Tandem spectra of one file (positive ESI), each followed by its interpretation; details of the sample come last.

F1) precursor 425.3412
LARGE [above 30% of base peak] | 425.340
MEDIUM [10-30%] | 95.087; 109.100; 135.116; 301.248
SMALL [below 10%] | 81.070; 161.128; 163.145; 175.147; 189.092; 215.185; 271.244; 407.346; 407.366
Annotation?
Tentative composition C29H45O2+. Retention 573 s.

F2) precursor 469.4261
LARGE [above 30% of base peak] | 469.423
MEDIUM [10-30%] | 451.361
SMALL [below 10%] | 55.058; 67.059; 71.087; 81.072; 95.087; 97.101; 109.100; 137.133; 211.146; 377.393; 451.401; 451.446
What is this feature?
Tentative composition C29H57O4+. A better scan would help confirm this. Retention 577 s.

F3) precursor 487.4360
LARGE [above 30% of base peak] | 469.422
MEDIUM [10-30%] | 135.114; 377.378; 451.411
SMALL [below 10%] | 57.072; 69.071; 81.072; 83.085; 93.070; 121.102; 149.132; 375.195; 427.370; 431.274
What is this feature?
Probably MG 26:0;O, C29H58O5, as [M+H]+. Confidence 0.80. Retention 578 s.
Peak formulas, by exact mass: 69.071 = C5H9+; 83.085 = C6H11+; 93.070 = C7H9+; 121.102 = C9H13+; 149.132 = C11H17+; 377.378 = C26H49O+ loss of C3H10O4; 451.411 = C29H55O3+ loss of 2 H2O; 469.422 = C29H57O4+ loss of H2O

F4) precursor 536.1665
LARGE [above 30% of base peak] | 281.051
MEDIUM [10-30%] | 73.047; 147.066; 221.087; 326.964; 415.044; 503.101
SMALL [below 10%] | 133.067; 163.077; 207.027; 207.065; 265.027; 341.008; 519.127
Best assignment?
Reads as siloxane background ion. Confidence 0.95. Retention 575 s.

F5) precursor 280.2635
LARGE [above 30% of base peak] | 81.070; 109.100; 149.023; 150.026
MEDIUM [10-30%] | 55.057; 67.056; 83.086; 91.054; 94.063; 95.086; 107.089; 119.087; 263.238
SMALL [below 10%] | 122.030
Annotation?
Tentative composition C18H34NO+. Much of the strong signal is not assigned to this ion. Retention 574 s.

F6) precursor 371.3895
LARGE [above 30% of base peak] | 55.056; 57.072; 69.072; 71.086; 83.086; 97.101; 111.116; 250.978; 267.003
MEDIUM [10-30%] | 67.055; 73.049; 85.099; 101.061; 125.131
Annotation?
Composition C24H51O2+; not identified further. A better scan would help confirm this. Retention 578 s.

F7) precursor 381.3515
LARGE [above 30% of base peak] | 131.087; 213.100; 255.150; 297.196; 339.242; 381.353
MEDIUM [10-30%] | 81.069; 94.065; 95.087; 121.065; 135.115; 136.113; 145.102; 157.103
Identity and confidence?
Low-mass fragments fit 145.102 C11H13+, 136.113 C9H14N+, 95.087 C7H11+, 94.065 C6H8N+. Retention 577 s.

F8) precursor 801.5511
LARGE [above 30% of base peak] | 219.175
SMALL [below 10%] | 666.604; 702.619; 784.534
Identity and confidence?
Tentatively Irganox 3114, CC(C)(C)c1cc(Cn2c(=O)n(Cc3cc(C(C)(C)C)c(O)c(C(C)(C)C)c3)c(=O)n(Cc3cc(C(C)(C)C)c(O)c(C(C)(C)C)c3)c2=O)cc(C(C)(C)C)c1O (C48H69N3O6, [M+NH4]+). Class: Benzene and substituted derivatives. Confidence 0.63. Retention 570 s.
Peak formulas, by exact mass: 219.175 = C15H23O+; 784.534 = C48H70N3O6+ loss of NH3
Chance of each structure for C48H69N3O6 [M+NH4]+: Irganox 3114, CC(C)(C)c1cc(Cn2c(=O)n(Cc3cc(C(C)(C)C)c(O)c(C(C)(C)C)c3)c(=O)n(Cc3cc(C(C)(C)C)c(O)c(C(C)(C)C)c3)c2=O)cc(C(C)(C)C)c1O: 0.63; not listed: 0.37

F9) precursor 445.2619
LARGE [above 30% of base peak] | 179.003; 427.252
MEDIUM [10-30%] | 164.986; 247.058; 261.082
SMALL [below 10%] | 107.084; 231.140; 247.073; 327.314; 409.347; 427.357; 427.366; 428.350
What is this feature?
Precursor loses H2O to 427.252. Tentative formulas, best first: C23H41O6S+ 0.70; C26H38ClN2O2+ 0.15. If right, neutral C23H40O6S, [M+H]+. If C23H41O6S+: fragment formulas: 427.252 C23H39O5S+, 261.082 C11H17O5S+, 179.003 C5H7O5S+, 164.986 C4H5O5S+, 107.084 C8H11+. Retention 577 s.

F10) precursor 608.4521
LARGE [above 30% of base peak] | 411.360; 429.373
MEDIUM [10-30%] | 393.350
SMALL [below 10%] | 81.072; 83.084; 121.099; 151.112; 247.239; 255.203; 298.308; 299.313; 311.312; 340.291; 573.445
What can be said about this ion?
Tentative composition C35H62NO7+. Confidence 0.89. Retention 569 s.
Peak formulas, by exact mass: 151.112 = C10H15O+; 298.308 = C19H40NO+; 411.360 = C29H47O+ loss of C6H15NO6; 429.373 = C29H49O2+ loss of C6H13NO5

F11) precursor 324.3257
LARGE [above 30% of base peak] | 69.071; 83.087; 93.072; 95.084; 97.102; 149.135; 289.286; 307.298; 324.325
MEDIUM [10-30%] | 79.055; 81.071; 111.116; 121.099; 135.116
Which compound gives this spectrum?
A weak lead: FA 21:1 amide, C21H41NO, [M+H]+. Confidence 0.58. Retention 574 s.
Peak formulas, by exact mass: 69.071 = C5H9+; 79.055 = C6H7+; 81.071 = C6H9+; 83.087 = C6H11+; 93.072 = C7H9+; 95.084 = C7H11+; 97.102 = C7H13+; 111.116 = C8H15+; 135.116 = C10H15+ loss of C11H27NO; 307.298 = C21H39O+ loss of NH3; 324.325 = precursor

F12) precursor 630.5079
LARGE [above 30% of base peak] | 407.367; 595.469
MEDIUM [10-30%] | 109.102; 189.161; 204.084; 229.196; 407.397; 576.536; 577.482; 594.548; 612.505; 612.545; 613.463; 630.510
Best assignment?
Tentative composition C39H68NO5+. Confidence 0.73. Retention 572 s.
Peak formulas, by exact mass: 109.102 = C8H13+; 229.196 = C17H25+; 407.367 = C30H47+; 577.482 = C36H65O5+ loss of C3H3N; 595.469 = C39H63O4+ loss of H2O + NH3; 612.505 = C39H66NO4+ loss of H2O; 630.510 = precursor

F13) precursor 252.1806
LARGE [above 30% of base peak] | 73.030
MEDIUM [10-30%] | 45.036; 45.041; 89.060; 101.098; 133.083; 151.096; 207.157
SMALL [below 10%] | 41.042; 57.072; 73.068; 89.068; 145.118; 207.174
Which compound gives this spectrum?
Tentative composition C11H26NO5+. This ion alone may not settle the call. Confidence 0.84. Retention 577 s.
Peak formulas, by exact mass: 73.030 = C3H5O2+ loss of C8H21NO3; 89.060 = C4H9O2+ loss of C7H17NO3; 151.096 = C6H15O4+ loss of C5H11NO

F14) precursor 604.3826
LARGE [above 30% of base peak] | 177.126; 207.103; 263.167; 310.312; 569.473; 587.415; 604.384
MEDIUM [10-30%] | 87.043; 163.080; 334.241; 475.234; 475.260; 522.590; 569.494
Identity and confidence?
Tentative composition C34H54NO8+. Class: Benzene and substituted derivatives. Confidence 0.70. Retention 570 s.
Peak formulas, by exact mass: 87.043 = C4H7O2+; 177.126 = C12H17O+; 207.103 = C12H15O3+; 310.312 = C20H40NO+; 334.241 = C20H32NO3+; 475.234 = C26H35O8+ loss of C8H19N; 604.384 = precursor

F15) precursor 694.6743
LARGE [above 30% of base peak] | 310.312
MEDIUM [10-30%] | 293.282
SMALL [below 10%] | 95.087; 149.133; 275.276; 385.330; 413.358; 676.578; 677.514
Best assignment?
Tentative formulas, best first: C44H88NO4+ 0.55. If C44H88NO4+: fragments: 385.330 C23H45O4+, 310.312 C20H40NO+, 293.282 C20H37O+, 275.276 C20H35+. Retention 569 s.

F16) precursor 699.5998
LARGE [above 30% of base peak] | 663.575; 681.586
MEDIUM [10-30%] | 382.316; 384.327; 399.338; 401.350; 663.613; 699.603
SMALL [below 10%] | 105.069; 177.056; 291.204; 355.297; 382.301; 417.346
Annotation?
Precursor loses H2O to 681.586, 2 H2O to 663.575. Retention 573 s.

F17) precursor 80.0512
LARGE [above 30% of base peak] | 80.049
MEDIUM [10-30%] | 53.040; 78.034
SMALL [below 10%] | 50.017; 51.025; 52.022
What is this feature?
Composition C5H6N+; not identified further. Retention 575 s.

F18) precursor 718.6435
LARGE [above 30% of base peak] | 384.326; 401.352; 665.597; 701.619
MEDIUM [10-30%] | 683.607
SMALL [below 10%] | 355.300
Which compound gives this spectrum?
C44H84N3O4+; most likely C44H80N2O4 as [M+NH4]+. No structure assigned. Confidence 0.72. Retention 573 s.
Peak formulas, by exact mass: 355.300 = C25H39O+; 401.352 = C26H45N2O+; 665.597 = C44H77N2O2+ loss of 2 H2O + NH3; 683.607 = C44H79N2O3+ loss of H2O + NH3; 701.619 = C44H81N2O4+ loss of NH3
Chance of each structure for C44H80N2O4 [M+NH4]+: CCCCCCC(O)CCCCCCCCCCC(=O)NCc1cccc(CNC(=O)CCCCCCCCCCC(O)CCCCCC)c1: 0.30; CCCCCCC(O)CCCCCCCCCCC(=O)NCc1ccc(CNC(=O)CCCCCCCCCCC(O)CCCCCC)cc1: 0.08; not listed: 0.62

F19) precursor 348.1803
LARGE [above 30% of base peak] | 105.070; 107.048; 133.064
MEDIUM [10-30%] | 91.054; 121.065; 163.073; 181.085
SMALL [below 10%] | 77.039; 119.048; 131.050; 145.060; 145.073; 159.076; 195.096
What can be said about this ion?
C19H26NO5+; most likely C19H22O5 as [M+NH4]+. No structure assigned. Confidence 0.74. Retention 573 s.
Peak formulas, by exact mass: 77.039 = C6H5+; 91.054 = C7H7+; 105.070 = C8H9+; 107.048 = C7H7O+; 119.048 = C8H7O+; 121.065 = C8H9O+; 131.050 = C9H7O+; 133.064 = C9H9O+; 181.085 = C10H13O3+ loss of C9H13NO2
Chance of each structure for C19H22O5 [M+NH4]+: OCC(O)COc1ccc(Cc2ccc(OCC3CO3)cc2)cc1: 0.13; OCC(O)COc1ccccc1Cc1ccccc1OCC1CO1: 0.06; OCC(O)COc1ccccc1Cc1ccc(OCC2CO2)cc1: 0.05; not listed: 0.76

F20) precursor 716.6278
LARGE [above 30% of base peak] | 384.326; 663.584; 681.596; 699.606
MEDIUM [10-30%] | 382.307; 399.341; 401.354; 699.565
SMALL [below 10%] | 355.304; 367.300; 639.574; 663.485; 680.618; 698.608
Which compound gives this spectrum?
Precursor loses NH3 to 699.606, H2O + NH3 to 681.596. Retention 573 s.

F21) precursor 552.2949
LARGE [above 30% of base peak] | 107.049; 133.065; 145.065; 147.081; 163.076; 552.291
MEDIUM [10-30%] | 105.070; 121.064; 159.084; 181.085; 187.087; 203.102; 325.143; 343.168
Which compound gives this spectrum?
Tentative composition C32H42NO7+. Confidence 0.80. Retention 573 s.
Peak formulas, by exact mass: 105.070 = C8H9+; 107.049 = C7H7O+; 121.064 = C8H9O+; 133.065 = C9H9O+; 145.065 = C10H9O+; 147.081 = C10H11O+; 163.076 = C10H11O2+; 181.085 = C10H13O3+; 325.143 = C20H21O4+; 343.168 = C24H23O2+; 552.291 = precursor

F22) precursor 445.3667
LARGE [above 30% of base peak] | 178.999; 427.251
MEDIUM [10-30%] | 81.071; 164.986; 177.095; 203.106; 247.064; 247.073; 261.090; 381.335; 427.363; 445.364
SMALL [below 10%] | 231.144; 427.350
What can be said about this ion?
Tentative composition C29H49O3+. Much of the strong signal is not assigned to this ion. Retention 578 s.

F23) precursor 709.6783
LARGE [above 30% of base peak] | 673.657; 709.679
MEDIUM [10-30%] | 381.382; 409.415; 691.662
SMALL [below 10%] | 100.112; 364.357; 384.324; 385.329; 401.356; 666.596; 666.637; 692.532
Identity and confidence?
C44H89N2O4+; most likely C44H88N2O4 as [M+H]+. No structure assigned. Class: Fatty Acyls. Confidence 0.89. Retention 570 s.
Peak formulas, by exact mass: 364.357 = C24H46NO+; 381.382 = C24H49N2O+; 385.329 = C23H45O4+; 409.415 = C26H53N2O+; 673.657 = C44H85N2O2+ loss of 2 H2O; 709.679 = precursor
Chance of each structure for C44H88N2O4 [M+H]+: CCCCCCC(O)CCCCCCCCCCC(=O)NCCCCCCCCNC(=O)CCCCCCCCCCC(O)CCCCCC (in silico): 0.13; 2-hydroxy-N-[4-(2-hydroxyicosanoylamino)butyl]icosanamide, CCCCCCCCCCCCCCCCCCC(O)C(=O)NCCCCNC(=O)C(O)CCCCCCCCCCCCCCCCCC: 0.04; CCCCCCCCC(O)CCCCCCCCCCC(=O)NCCCCCCNC(=O)CCCCCCCCCCC(O)CCCCCC (in silico): 0.03; not listed: 0.80

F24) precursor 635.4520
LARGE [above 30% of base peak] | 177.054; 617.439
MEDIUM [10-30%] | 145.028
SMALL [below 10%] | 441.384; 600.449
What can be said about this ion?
[M+H]+ of C37H62O8; a weak lead is COc1cc(C=CC(=O)OCCCCCCCCCCCCCCCCCCCCCCCC(=O)OCC(O)CO)ccc1O or something close to it. Class: Cinnamic acids and derivatives. Confidence 0.51. Retention 573 s.
Peak formulas, by exact mass: 145.028 = C9H5O2+; 177.054 = C10H9O3+; 617.439 = C37H61O7+ loss of H2O
Chance of each structure for C37H62O8 [M+H]+: COc1cc(C=CC(=O)OCCCCCCCCCCCCCCCCCCCCCCCC(=O)OCC(O)CO)ccc1O: 0.36; COc1cc(C=CC(=O)OCC(O)COC(=O)CCCCCCCCCCCCCCCCCCCCCCCO)ccc1O (in silico): 0.04; not listed: 0.60

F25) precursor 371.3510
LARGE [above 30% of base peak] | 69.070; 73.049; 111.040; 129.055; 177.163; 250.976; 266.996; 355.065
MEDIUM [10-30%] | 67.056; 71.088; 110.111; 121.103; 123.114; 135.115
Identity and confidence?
Tentative composition C23H47O3+. Retention 571 s.

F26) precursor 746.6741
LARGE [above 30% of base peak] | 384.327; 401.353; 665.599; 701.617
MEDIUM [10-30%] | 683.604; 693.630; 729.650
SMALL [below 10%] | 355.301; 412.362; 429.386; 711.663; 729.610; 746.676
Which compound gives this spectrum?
Tentative composition C46H88N3O4+. This ion alone may not settle the call. Confidence 0.57. Retention 572 s.
Peak formulas, by exact mass: 355.301 = C25H39O+; 384.327 = C26H42NO+; 401.353 = C26H45N2O+; 429.386 = C28H49N2O+; 665.599 = C44H77N2O2+ loss of C2H11NO2; 683.604 = C44H79N2O3+ loss of C2H9NO; 693.630 = C46H81N2O2+ loss of 2 H2O + NH3; 701.617 = C44H81N2O4+ loss of C2H7N; 729.650 = C46H85N2O4+ loss of NH3; 746.676 = precursor

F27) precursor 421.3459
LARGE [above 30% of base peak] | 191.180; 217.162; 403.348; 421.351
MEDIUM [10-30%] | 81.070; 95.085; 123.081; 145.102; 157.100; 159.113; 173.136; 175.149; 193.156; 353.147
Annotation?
Composition C30H45O+; not identified further. A better scan would help confirm this. Retention 578 s.

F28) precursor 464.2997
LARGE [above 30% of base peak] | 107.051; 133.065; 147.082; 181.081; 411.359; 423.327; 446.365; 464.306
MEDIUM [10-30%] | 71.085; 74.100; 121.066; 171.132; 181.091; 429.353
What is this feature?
Tentative composition C26H42NO6+. Retention 571 s.

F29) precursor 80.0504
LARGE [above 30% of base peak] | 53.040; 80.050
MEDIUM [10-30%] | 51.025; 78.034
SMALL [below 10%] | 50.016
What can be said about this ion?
Composition C5H6N+; not identified further. Retention 571 s.

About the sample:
Source given for the study: unidentified soil organisms
Instrument: TripleTOF 5600
Study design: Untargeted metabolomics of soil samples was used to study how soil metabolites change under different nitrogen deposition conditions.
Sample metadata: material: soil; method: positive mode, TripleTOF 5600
Data set: Nitrogen deposition soil samples
Tags: untargeted soil metabolomics
